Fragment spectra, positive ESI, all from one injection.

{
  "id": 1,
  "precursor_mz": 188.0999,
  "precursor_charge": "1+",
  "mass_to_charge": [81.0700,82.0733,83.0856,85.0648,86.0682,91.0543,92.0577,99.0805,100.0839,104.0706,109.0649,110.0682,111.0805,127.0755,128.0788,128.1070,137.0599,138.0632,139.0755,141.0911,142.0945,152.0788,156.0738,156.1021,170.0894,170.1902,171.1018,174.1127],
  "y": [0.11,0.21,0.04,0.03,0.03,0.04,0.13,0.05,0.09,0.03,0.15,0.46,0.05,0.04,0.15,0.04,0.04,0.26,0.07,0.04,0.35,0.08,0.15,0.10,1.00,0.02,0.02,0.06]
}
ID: The ion is C9H15O4+. The selected precursor is its M+1 isotope peak. Eluted at 745 s.

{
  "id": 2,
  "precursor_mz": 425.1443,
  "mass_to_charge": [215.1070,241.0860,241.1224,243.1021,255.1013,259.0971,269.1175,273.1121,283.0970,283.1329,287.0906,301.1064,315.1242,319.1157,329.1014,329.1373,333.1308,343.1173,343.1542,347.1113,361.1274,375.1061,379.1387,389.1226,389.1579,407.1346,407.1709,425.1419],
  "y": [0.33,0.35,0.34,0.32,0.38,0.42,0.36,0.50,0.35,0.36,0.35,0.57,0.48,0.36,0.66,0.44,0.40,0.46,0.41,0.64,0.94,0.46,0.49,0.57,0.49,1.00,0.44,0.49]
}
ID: C20H25O10+; most likely C20H24O10 as [M+H]+. No structure assigned. Eluted at 749 s.
Peaks: 215.1070 C14H15O2+; 241.0860 C15H13O3+; 241.1224 C16H17O2+; 243.1021 C15H15O3+; 255.1013 C16H15O3+; 259.0971 C15H15O4+; 269.1175 C17H17O3+; 273.1121 C16H17O4+; 283.0970 C17H15O4+; 283.1329 C18H19O3+; 329.1014 C18H17O6+ (loss of C2H8O4); 343.1173 C19H19O6+ (loss of CH6O4); 379.1387 C19H23O8+ (loss of CH2O2); 389.1226 C20H21O8+ (loss of 2 H2O); 407.1346 C20H23O9+ (loss of H2O); 425.1419 C20H25O10+ (precursor)

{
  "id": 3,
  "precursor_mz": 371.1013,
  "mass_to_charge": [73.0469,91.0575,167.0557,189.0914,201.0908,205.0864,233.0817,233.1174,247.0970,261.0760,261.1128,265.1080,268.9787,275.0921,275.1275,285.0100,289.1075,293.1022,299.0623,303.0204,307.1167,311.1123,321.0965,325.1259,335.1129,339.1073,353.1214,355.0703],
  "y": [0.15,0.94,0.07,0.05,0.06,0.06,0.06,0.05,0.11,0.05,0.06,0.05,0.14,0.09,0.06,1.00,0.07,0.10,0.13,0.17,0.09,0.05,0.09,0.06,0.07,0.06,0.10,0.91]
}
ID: Ion formula probably C15H19F3N2NaO2S+. Eluted at 756 s.
Peaks: 91.0575 C4H11S+; 189.0914 C12H13O2+; 201.0908 C13H13O2+; 205.0864 C10H15F2S+; 233.1174 C12H19F2S+; 261.0760 C12H15F2O2S+; 261.1128 C13H19F2OS+; 265.1080 C12H19F2O2S+; 275.0921 C13H17F2O2S+ (loss of C2H2FN2Na); 289.1075 C14H19F2O2S+ (loss of CFN2Na); 355.0703 C14H15F3N2NaO2S+ (loss of CH4)

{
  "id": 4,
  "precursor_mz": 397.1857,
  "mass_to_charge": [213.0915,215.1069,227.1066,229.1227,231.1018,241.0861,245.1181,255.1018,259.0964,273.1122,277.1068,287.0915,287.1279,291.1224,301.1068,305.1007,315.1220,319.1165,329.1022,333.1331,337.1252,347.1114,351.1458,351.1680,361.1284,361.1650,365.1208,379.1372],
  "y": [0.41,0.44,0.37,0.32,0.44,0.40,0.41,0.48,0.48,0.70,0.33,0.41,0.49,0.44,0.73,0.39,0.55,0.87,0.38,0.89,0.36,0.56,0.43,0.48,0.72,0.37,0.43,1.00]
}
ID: C20H29O8+; most likely C20H28O8 as [M+H]+. No structure assigned. Eluted at 764 s.

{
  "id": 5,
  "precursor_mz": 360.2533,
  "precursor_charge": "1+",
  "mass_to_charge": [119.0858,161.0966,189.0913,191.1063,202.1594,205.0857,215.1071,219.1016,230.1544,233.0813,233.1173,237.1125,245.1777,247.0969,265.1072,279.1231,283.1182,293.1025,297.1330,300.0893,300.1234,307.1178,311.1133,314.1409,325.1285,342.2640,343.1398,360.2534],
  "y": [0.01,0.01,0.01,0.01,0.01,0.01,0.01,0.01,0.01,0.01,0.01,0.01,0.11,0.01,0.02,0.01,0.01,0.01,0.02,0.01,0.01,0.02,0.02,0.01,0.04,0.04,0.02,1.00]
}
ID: Ion formula probably C22H34NO3+. Eluted at 765 s.

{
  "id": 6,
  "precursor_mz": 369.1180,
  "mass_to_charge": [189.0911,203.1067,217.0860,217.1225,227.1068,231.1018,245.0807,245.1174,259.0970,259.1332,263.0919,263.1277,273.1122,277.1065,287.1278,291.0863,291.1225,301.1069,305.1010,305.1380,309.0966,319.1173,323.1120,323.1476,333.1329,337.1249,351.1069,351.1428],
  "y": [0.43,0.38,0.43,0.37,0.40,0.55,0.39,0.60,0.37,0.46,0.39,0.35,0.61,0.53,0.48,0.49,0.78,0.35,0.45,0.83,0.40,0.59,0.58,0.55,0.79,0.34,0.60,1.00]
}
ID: C17H21O9+; most likely C17H20O9 as [M+H]+. No structure assigned. Eluted at 773 s.
Peaks: 189.0911 C12H13O2+; 203.1067 C13H15O2+; 217.0860 C13H13O3+; 217.1225 C14H17O2+; 227.1068 C15H15O2+; 231.1018 C14H15O3+; 245.0807 C14H13O4+; 245.1174 C15H17O3+; 259.0970 C15H15O4+; 263.0919 C14H15O5+; 263.1277 C15H19O4+; 273.1122 C16H17O4+ (loss of CH4O5); 277.1065 C15H17O5+ (loss of C2H4O4); 291.0863 C15H15O6+ (loss of C2H6O3); 291.1225 C16H19O5+ (loss of CH2O4); 309.0966 C15H17O7+ (loss of C2H4O2); 323.1120 C16H19O7+ (loss of CH2O2); 351.1069 C17H19O8+ (loss of H2O)

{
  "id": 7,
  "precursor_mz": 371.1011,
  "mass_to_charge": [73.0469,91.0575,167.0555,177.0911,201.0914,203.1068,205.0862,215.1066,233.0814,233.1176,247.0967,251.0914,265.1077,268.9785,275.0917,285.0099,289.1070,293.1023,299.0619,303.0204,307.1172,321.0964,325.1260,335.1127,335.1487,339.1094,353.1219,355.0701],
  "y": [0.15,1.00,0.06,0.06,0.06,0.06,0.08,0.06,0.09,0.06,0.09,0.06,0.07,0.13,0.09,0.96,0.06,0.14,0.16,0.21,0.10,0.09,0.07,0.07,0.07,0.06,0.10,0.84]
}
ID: Tentatively COC(=O)CCN1CCN(c2cccc(SC(F)(F)F)c2)CC1 or a related isomer (C15H19F3N2O2S, [M+Na]+). Eluted at 777 s.
Peaks: 91.0575 C4H11S+; 177.0911 C11H13O2+; 203.1068 C13H15O2+; 205.0862 C10H15F2S+; 215.1066 C14H15O2+; 233.1176 C12H19F2S+; 247.0967 C12H17F2OS+; 251.0914 C11H17F2O2S+; 265.1077 C12H19F2O2S+; 275.0917 C13H17F2O2S+ (loss of C2H2FN2Na); 289.1070 C14H19F2O2S+ (loss of CFN2Na); 293.1023 C14H18F2NNaS+•; 355.0701 C14H15F3N2NaO2S+ (loss of CH4)

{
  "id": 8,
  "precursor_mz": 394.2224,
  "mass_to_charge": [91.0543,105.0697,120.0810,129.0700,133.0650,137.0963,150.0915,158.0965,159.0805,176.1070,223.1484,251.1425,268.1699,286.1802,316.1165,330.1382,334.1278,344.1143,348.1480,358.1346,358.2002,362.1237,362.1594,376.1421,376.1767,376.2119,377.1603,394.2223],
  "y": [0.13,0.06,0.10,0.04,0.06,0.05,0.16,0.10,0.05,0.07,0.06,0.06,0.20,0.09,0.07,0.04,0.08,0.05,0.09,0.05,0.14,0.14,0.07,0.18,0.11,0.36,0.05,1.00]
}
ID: C21H32NO6+; most likely C21H31NO6 as [M+H]+. No structure assigned. Eluted at 784 s.
Peaks: 91.0543 C7H7+; 105.0697 C8H9+; 120.0810 C8H10N+; 129.0700 C10H9+; 133.0650 C9H9O+; 137.0963 C9H13O+; 150.0915 C9H12NO+; 158.0965 C11H12N+; 159.0805 C11H11O+; 176.1070 C11H14NO+; 251.1425 C18H19O+; 268.1699 C18H22NO+; 286.1802 C18H24NO2+; 376.2119 C21H30NO5+ (loss of H2O); 394.2223 C21H32NO6+ (precursor)

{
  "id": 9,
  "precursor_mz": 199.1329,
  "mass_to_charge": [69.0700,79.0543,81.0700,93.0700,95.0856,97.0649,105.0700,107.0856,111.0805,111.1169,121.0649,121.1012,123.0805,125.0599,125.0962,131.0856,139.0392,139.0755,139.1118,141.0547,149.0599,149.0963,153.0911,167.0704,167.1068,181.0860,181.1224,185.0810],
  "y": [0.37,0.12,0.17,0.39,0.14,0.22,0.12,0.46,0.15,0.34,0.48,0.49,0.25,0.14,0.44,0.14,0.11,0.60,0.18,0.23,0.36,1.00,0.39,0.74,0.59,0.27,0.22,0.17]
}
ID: C11H19O3+; most likely C11H18O3 as [M+H]+. No structure assigned. Eluted at 792 s.
Peaks: 69.0700 C5H9+; 79.0543 C6H7+; 81.0700 C6H9+; 93.0700 C7H9+; 95.0856 C7H11+; 97.0649 C6H9O+; 105.0700 C8H9+ (loss of C3H10O3); 107.0856 C8H11+ (loss of C3H8O3); 111.0805 C7H11O+ (loss of C4H8O2); 111.1169 C8H15+ (loss of C3H4O3); 121.0649 C8H9O+ (loss of C3H10O2); 121.1012 C9H13+ (loss of C2H6O3); 123.0805 C8H11O+ (loss of C3H8O2); 125.0599 C7H9O2+ (loss of C4H10O); 125.0962 C8H13O+ (loss of C3H6O2); 131.0856 C10H11+ (loss of CH8O3); 139.0755 C8H11O2+ (loss of C3H8O); 139.1118 C9H15O+ (loss of C2H4O2); 141.0547 C7H9O3+ (loss of C4H10); 149.0963 C10H13O+ (loss of CH6O2); 153.0911 C9H13O2+ (loss of C2H6O); 167.1068 C10H15O2+ (loss of CH4O); 181.1224 C11H17O2+ (loss of H2O)

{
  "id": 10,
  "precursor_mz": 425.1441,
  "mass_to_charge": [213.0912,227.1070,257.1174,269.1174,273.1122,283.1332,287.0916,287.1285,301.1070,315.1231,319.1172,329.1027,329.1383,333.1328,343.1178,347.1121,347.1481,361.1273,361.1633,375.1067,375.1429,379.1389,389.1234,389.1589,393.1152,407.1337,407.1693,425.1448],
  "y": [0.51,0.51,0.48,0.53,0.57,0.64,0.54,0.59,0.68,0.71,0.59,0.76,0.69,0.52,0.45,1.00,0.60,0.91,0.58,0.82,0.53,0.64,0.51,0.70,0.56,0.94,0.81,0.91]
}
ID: C20H25O10+; most likely C20H24O10 as [M+H]+. No structure assigned. Eluted at 795 s.
Peaks: 213.0912 C14H13O2+; 227.1070 C15H15O2+; 257.1174 C16H17O3+; 269.1174 C17H17O3+; 273.1122 C16H17O4+; 283.1332 C18H19O3+; 287.0916 C16H15O5+; 287.1285 C17H19O4+; 301.1070 C17H17O5+; 315.1231 C18H19O5+; 319.1172 C17H19O6+; 329.1027 C18H17O6+ (loss of C2H8O4); 329.1383 C19H21O5+ (loss of CH4O5); 333.1328 C18H21O6+ (loss of C2H4O4); 343.1178 C19H19O6+ (loss of CH6O4); 347.1121 C18H19O7+ (loss of C2H6O3); 375.1067 C19H19O8+ (loss of CH6O2); 379.1389 C19H23O8+ (loss of CH2O2); 389.1234 C20H21O8+ (loss of 2 H2O); 407.1337 C20H23O9+ (loss of H2O); 425.1448 C20H25O10+ (precursor)

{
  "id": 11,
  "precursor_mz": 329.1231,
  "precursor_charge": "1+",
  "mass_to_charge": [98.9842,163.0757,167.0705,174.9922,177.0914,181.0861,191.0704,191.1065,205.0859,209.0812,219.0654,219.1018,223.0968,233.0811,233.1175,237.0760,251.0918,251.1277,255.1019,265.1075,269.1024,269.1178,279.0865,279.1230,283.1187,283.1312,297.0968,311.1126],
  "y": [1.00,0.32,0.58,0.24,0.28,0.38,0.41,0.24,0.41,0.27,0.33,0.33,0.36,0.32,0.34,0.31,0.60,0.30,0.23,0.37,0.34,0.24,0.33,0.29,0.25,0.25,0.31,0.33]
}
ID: C15H21O8+; most likely C15H20O8 as [M+H]+. No structure assigned. Eluted at 801 s.
Peaks: 163.0757 C10H11O2+; 167.0705 C9H11O3+; 177.0914 C11H13O2+; 181.0861 C10H13O3+; 191.0704 C11H11O3+; 191.1065 C12H15O2+; 205.0859 C12H13O3+; 209.0812 C11H13O4+; 219.0654 C12H11O4+; 219.1018 C13H15O3+; 223.0968 C12H15O4+; 233.0811 C13H13O4+ (loss of C2H8O4); 233.1175 C14H17O3+ (loss of CH4O5); 237.0760 C12H13O5+ (loss of C3H8O3); 251.0918 C13H15O5+ (loss of C2H6O3); 251.1277 C14H19O4+ (loss of CH2O4); 265.1075 C14H17O5+ (loss of CH2O2 + H2O); 269.1024 C13H17O6+ (loss of C2H4O2); 279.0865 C14H15O6+ (loss of CH6O2); 283.1187 C14H19O6+ (loss of CH2O2); 297.0968 C14H17O7+ (loss of CH4O); 311.1126 C15H19O7+ (loss of H2O)
Chance of each structure for C15H20O8 [M+H]+: 26% CC1CC(O)C2(O)C13CC(OC(=O)C3O)C1(O)C(=O)OCC12C; 13% COC(=O)CC(C(=O)OC)C1C=C(C)C(C(=O)O)C(C(=O)O)C1; 7% COC(=O)C1C2CCC(C1C(=O)O)C(C(=O)OC)C2C(=O)OC; 5% COC(=O)CC(C(=O)OC)C1CC(C(=O)O)C(C(=O)O)C=C1C; 4% CC1C(O)CC2(O)C13CC(OC(=O)C3O)C1(O)C(=O)OCC12C; 45% something else

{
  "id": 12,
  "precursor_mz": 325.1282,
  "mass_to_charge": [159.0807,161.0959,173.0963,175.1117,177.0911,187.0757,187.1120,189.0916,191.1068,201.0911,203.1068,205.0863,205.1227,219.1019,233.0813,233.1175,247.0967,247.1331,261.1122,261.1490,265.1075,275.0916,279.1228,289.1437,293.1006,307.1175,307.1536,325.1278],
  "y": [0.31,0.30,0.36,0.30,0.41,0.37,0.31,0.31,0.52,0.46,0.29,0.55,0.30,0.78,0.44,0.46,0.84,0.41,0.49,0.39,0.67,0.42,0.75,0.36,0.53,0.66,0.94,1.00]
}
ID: C16H21O7+; most likely C16H20O7 as [M+H]+. No structure assigned. Eluted at 819 s.
Peaks: 159.0807 C11H11O+; 161.0959 C11H13O+; 173.0963 C12H13O+; 175.1117 C12H15O+; 177.0911 C11H13O2+; 187.0757 C12H11O2+; 187.1120 C13H15O+; 189.0916 C12H13O2+; 191.1068 C12H15O2+; 201.0911 C13H13O2+; 203.1068 C13H15O2+; 205.0863 C12H13O3+; 205.1227 C13H17O2+; 219.1019 C13H15O3+; 233.0813 C13H13O4+ (loss of C3H8O3); 233.1175 C14H17O3+ (loss of C2H4O4); 247.0967 C14H15O4+ (loss of C2H6O3); 247.1331 C15H19O3+ (loss of CH2O4); 261.1122 C15H17O4+ (loss of CH2O2 + H2O); 265.1075 C14H17O5+ (loss of C2H4O2); 275.0916 C15H15O5+ (loss of CH6O2); 279.1228 C15H19O5+ (loss of CH2O2); 307.1175 C16H19O6+ (loss of H2O); 325.1278 C16H21O7+ (precursor)

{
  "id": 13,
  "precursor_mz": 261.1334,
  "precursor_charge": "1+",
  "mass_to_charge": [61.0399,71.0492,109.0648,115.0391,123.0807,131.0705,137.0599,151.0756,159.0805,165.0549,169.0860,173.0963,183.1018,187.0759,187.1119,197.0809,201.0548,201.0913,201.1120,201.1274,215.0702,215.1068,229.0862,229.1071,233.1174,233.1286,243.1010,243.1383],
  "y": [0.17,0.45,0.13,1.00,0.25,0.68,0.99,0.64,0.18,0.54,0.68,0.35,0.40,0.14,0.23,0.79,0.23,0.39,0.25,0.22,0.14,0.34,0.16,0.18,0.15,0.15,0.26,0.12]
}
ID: Possibly a dimer of the ion at 131.0705. Precursor loses CH4O to 229.1071, C2H4O2 to 201.1120. Formula candidates: C12H21O6+ 0.57. If right, neutral C12H20O6, [M+H]+. If C12H21O6+: peaks explained: 229.1071 C11H17O5+, 201.1120 C10H17O4+, 197.0809 C10H13O4+, 183.1018 C10H15O3+, 169.0860 C9H13O3+, 165.0549 C9H9O3+, 159.0805 C11H11O+, 151.0756 C9H11O2+, 137.0599 C8H9O2+, 131.0705 C6H11O3+, 123.0807 C8H11O+, 115.0391 C5H7O3+, 109.0648 C7H9O+, 71.0492 C4H7O+. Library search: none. Eluted at 822 s.

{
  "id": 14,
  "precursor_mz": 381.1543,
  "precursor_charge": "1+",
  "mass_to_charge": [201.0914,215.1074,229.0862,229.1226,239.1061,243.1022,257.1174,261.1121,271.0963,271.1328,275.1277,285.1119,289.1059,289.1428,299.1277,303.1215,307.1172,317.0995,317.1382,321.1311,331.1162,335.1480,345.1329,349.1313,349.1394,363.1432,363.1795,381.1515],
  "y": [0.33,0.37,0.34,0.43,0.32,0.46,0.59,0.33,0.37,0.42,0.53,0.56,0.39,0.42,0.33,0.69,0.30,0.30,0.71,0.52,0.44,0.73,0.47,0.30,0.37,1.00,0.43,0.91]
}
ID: Precursor loses H2O to 363.1432, 2 H2O to 345.1329, CH2O2 to 335.1480, CH2O2 + H2O to 317.1382. Formula: undetermined. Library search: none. Eluted at 824 s.

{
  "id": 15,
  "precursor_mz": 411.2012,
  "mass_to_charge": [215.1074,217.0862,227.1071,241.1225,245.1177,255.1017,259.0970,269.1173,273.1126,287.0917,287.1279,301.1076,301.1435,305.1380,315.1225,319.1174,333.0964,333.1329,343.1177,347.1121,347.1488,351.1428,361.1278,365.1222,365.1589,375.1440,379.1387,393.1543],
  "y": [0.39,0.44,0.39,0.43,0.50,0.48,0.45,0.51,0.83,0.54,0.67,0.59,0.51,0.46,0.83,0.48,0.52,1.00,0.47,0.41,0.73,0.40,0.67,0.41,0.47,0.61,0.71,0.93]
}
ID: C21H31O8+; most likely C21H30O8 as [M+H]+. No structure assigned. Much of the strong signal is not assigned to this ion. Eluted at 824 s.

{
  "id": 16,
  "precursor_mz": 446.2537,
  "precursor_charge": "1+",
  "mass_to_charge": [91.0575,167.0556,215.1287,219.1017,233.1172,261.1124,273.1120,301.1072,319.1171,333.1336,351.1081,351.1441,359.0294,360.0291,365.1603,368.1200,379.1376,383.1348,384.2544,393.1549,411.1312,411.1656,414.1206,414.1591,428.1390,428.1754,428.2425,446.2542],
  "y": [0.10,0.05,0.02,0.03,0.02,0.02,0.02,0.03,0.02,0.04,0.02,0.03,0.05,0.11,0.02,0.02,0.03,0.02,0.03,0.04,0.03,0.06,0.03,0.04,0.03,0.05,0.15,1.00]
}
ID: Ion formula probably C25H36NO6+. Eluted at 836 s.

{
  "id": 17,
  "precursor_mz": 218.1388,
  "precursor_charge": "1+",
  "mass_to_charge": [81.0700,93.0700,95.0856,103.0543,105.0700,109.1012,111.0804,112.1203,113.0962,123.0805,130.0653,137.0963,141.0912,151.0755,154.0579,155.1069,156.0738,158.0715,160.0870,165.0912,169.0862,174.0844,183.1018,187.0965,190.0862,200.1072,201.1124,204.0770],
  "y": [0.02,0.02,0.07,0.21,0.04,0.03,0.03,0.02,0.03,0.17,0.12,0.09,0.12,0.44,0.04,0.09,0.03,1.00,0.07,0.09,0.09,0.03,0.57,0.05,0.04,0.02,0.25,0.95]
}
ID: C10H20NO4+; most likely C10H16O4 as [M+NH4]+. No structure assigned. Eluted at 843 s.

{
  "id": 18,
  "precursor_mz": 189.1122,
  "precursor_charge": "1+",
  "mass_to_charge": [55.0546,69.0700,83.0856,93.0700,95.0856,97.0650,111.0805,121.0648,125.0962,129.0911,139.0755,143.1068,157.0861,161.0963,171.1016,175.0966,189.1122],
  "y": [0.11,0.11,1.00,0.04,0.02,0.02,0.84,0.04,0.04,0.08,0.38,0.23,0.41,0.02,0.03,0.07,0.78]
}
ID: Tentatively Suberic acid monomethyl ester, COC(=O)CCCCCCC(=O)O or a related isomer (C9H16O4, [M+H]+). Eluted at 846 s.
Peaks: 55.0546 C4H7+; 69.0700 C5H9+; 83.0856 C6H11+; 111.0805 C7H11O+ (loss of C2H6O3); 125.0962 C8H13O+ (loss of CH2O2 + H2O); 129.0911 C7H13O2+ (loss of C2H4O2); 139.0755 C8H11O2+ (loss of CH6O2); 143.1068 C8H15O2+ (loss of CH2O2); 157.0861 C8H13O3+ (loss of CH4O); 175.0966 C8H15O4+ (loss of CH2); 189.1122 C9H17O4+ (precursor)
Chance of each structure for C9H16O4 [M+H]+: 35% Suberic acid monomethyl ester, COC(=O)CCCCCCC(=O)O; 10% Azelaic acid, O=C(O)CCCCCCCC(=O)O; 55% something else

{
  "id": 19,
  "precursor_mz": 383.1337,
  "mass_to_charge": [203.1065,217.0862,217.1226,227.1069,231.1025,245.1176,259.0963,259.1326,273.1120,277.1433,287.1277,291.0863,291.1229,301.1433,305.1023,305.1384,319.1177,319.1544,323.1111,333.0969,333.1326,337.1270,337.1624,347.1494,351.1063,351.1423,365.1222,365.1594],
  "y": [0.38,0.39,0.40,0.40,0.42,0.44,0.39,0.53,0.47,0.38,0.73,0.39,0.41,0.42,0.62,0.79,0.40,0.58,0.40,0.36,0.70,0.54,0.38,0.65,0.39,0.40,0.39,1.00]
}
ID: Ion formula probably C18H23O9+. Eluted at 848 s.
Peaks: 203.1065 C13H15O2+; 217.0862 C13H13O3+; 217.1226 C14H17O2+; 227.1069 C15H15O2+; 231.1025 C14H15O3+; 245.1176 C15H17O3+; 259.0963 C15H15O4+; 259.1326 C16H19O3+; 273.1120 C16H17O4+; 277.1433 C16H21O4+; 287.1277 C17H19O4+ (loss of CH4O5); 291.0863 C15H15O6+ (loss of C3H8O3); 291.1229 C16H19O5+ (loss of C2H4O4); 305.1023 C16H17O6+ (loss of C2H6O3); 305.1384 C17H21O5+ (loss of CH2O4); 319.1177 C17H19O6+ (loss of CH2O2 + H2O); 333.0969 C17H17O7+ (loss of CH6O2)

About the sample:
Listed for the study as a whole: Synechococcus, environmental samples
Instrument: Q Exactive HF
Preparation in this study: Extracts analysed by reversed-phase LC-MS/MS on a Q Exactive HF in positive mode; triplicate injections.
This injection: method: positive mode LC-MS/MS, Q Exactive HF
Study: DOM Interlab-LCMS 2021 - Lab24
